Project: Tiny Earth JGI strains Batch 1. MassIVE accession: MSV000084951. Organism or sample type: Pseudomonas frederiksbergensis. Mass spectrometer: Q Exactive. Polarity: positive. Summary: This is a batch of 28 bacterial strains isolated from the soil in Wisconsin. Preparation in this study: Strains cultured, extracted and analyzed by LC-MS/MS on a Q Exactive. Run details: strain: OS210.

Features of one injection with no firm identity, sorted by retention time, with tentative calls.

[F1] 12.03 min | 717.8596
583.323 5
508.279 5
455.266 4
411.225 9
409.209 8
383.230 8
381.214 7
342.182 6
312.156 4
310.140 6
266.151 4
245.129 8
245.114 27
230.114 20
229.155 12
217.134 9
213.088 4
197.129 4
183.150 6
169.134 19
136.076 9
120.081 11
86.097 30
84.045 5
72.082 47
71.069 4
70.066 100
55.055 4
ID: By mass alone: 169.134 C9H17N2O+, 136.076 C8H10NO+, 120.081 C8H10N+, 86.097 C5H12N+. Often a marker: 86.097 (leucine or isoleucine immonium); isomers are possible. Formula: undetermined. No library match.

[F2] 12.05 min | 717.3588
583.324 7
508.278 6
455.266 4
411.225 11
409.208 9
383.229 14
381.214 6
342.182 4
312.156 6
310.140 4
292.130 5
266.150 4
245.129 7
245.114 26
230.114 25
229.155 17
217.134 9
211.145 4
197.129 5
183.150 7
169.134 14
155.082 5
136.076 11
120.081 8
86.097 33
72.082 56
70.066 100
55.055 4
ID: By mass alone: 169.134 C9H17N2O+, 155.082 C7H11N2O2+, 136.076 C8H10NO+, 120.081 C8H10N+, 86.097 C5H12N+. Often a marker: 86.097 (leucine or isoleucine immonium); isomers are possible. Formula: undetermined. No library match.

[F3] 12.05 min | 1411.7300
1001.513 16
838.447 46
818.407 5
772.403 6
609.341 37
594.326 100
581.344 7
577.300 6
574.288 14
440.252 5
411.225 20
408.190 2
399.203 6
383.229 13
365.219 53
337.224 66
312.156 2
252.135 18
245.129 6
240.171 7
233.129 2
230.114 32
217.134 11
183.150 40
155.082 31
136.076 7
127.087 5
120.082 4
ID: By mass alone: 155.082 C7H11N2O2+, 136.076 C8H10NO+. Formula: undetermined. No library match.

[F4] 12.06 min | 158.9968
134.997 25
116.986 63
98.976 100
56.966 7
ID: Reads as inorganic or metal-containing ion.

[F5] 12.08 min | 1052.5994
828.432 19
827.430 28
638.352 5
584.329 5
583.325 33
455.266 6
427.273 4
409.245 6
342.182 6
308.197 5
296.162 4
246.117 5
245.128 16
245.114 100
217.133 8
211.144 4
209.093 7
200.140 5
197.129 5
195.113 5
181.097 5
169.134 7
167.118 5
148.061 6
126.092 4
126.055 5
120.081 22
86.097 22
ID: By mass alone: 169.134 C9H17N2O+, 167.118 C9H15N2O+, 126.055 C6H8NO2+, 120.081 C8H10N+, 86.097 C5H12N+. Often a marker: 120.081 (phenylalanine immonium), 86.097 (leucine or isoleucine immonium); isomers are possible. Formula: undetermined. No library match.

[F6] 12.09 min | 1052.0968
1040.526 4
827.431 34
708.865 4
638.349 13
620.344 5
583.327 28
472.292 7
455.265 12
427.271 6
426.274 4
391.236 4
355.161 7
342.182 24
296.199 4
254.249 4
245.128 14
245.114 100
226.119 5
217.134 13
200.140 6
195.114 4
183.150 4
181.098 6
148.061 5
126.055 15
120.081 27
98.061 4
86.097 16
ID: By mass alone: 148.061 C5H10NO4+, 126.055 C6H8NO2+, 120.081 C8H10N+, 86.097 C5H12N+. Often a marker: 120.081 (phenylalanine immonium), 86.097 (leucine or isoleucine immonium); isomers are possible. Formula: undetermined. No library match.

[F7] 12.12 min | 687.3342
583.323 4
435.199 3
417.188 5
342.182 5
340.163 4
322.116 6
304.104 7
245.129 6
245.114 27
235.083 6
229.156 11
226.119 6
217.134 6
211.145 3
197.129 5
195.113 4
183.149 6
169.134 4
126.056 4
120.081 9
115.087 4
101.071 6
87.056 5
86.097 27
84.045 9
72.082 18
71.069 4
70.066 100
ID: By mass alone: 120.081 C8H10N+, 101.071 C4H9N2O+, 86.097 C5H12N+, 84.045 C4H6NO+. Often a marker: 86.097 (leucine or isoleucine immonium); isomers are possible. Formula: undetermined. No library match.

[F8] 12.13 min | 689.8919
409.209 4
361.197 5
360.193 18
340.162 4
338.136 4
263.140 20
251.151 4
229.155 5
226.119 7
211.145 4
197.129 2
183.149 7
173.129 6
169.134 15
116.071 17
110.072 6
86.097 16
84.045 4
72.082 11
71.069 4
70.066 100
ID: By mass alone: 173.129 C8H17N2O2+, 169.134 C9H17N2O+, 116.071 C5H10NO2+, 110.072 C5H8N3+, 86.097 C5H12N+. Often a marker: 86.097 (leucine or isoleucine immonium); isomers are possible. Formula: undetermined. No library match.

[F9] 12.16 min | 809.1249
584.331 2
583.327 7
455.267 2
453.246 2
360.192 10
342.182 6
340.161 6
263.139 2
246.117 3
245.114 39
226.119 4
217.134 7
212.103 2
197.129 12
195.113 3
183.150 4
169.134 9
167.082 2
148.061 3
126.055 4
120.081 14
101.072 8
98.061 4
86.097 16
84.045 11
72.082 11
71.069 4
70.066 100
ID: By mass alone: 169.134 C9H17N2O+, 120.081 C8H10N+, 101.072 C4H9N2O+, 86.097 C5H12N+, 84.045 C4H6NO+. Often a marker: 86.097 (leucine or isoleucine immonium); isomers are possible. Formula: undetermined. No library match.

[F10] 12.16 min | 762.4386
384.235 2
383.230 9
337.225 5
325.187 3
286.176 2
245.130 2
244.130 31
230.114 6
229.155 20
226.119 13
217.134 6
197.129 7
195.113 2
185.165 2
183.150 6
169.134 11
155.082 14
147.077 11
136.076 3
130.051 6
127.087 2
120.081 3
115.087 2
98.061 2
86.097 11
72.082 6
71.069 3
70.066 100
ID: By mass alone: 169.134 C9H17N2O+, 155.082 C7H11N2O2+, 147.077 C5H11N2O3+, 130.051 C5H8NO3+, 86.097 C5H12N+. Formula: undetermined. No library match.

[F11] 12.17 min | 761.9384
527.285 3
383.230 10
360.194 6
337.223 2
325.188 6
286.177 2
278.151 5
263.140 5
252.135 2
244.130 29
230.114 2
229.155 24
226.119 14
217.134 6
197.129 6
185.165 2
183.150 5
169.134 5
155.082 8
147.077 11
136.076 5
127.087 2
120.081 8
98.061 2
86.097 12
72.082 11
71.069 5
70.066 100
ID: By mass alone: 169.134 C9H17N2O+, 155.082 C7H11N2O2+, 147.077 C5H11N2O3+, 120.081 C8H10N+, 86.097 C5H12N+. Formula: undetermined. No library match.

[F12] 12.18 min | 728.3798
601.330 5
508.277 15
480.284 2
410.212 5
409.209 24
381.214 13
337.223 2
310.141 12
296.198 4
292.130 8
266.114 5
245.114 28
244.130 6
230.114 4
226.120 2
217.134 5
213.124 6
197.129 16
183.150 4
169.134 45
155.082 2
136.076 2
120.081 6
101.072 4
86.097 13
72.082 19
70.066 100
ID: By mass alone: 169.134 C9H17N2O+, 120.081 C8H10N+, 86.097 C5H12N+. Formula: undetermined. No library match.

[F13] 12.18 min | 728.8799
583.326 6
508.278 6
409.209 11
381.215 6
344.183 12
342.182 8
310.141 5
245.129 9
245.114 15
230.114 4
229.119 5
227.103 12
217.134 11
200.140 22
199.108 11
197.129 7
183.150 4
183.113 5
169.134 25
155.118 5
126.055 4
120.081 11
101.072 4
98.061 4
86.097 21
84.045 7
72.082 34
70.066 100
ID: By mass alone: 169.134 C9H17N2O+, 120.081 C8H10N+, 86.097 C5H12N+, 84.045 C4H6NO+. Often a marker: 86.097 (leucine or isoleucine immonium); isomers are possible. Formula: undetermined. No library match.

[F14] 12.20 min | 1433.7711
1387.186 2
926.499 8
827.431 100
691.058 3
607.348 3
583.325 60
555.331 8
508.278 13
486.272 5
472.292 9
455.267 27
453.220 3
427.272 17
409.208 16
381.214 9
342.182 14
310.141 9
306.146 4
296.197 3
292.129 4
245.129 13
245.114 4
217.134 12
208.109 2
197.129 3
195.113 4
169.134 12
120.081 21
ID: By mass alone: 169.134 C9H17N2O+, 120.081 C8H10N+. Often a marker: 120.081 (phenylalanine immonium); isomers are possible. Formula: undetermined. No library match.

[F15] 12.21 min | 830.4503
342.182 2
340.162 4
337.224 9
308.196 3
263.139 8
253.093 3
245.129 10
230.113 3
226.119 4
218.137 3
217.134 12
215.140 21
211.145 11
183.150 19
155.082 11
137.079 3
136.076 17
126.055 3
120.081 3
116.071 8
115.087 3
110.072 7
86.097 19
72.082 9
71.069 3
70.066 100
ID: By mass alone: 155.082 C7H11N2O2+, 136.076 C8H10NO+, 116.071 C5H10NO2+, 110.072 C5H8N3+, 86.097 C5H12N+. Often a marker: 136.076 (tyrosine immonium), 86.097 (leucine or isoleucine immonium); isomers are possible. Formula: undetermined. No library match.

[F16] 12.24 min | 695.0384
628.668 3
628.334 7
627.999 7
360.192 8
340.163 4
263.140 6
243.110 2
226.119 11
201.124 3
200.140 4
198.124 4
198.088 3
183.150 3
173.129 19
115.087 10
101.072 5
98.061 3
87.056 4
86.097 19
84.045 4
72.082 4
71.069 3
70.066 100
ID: By mass alone: 173.129 C8H17N2O2+, 115.087 C5H11N2O+, 86.097 C5H12N+. Often a marker: 86.097 (leucine or isoleucine immonium); isomers are possible. Formula: undetermined. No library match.

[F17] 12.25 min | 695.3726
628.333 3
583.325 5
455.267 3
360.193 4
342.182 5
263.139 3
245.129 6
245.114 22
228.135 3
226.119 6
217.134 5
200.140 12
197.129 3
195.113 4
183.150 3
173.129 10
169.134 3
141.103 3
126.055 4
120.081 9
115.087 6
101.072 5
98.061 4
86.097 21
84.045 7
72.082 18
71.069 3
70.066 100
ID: By mass alone: 173.129 C8H17N2O2+, 120.081 C8H10N+, 115.087 C5H11N2O+, 101.072 C4H9N2O+, 86.097 C5H12N+, 84.045 C4H6NO+. Often a marker: 86.097 (leucine or isoleucine immonium); isomers are possible. Formula: undetermined. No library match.

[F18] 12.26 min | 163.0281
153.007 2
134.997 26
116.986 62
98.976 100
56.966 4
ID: Reads as inorganic or metal-containing ion.

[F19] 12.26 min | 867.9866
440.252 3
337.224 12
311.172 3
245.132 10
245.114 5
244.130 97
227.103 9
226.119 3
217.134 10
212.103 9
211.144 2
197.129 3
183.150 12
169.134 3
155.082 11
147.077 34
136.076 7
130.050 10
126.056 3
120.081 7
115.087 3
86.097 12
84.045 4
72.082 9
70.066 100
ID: By mass alone: 155.082 C7H11N2O2+, 147.077 C5H11N2O3+, 136.076 C8H10NO+, 130.050 C5H8NO3+, 120.081 C8H10N+, 86.097 C5H12N+. Formula: undetermined. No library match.
